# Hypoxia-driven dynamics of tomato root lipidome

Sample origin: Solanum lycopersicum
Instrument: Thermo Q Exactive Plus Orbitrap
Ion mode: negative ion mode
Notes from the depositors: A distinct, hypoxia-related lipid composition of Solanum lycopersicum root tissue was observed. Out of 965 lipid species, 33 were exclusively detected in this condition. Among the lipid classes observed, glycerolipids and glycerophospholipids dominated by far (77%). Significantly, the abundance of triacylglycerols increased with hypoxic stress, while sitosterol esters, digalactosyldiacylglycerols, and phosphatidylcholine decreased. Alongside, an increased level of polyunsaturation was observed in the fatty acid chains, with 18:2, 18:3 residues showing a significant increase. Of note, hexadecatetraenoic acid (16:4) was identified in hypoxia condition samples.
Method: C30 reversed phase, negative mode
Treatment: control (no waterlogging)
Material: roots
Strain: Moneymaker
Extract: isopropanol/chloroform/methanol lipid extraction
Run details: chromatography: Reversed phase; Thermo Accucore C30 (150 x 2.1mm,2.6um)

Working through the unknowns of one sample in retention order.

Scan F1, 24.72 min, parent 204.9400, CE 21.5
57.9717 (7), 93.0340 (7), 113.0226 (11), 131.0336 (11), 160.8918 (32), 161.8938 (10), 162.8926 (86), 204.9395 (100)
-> Likely inorganic or metal-containing ion. This scan alone may not settle the call. Confidence 0.78.

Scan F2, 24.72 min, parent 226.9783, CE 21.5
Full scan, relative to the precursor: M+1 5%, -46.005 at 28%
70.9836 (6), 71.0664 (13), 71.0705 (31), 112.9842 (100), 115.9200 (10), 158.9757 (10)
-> Likely inorganic or metal-containing ion. This scan alone may not settle the call. Confidence 0.78.

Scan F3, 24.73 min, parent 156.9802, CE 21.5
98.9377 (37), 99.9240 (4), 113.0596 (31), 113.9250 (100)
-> Likely inorganic or metal-containing ion. Confidence 0.80. The spectrum may be mixed.
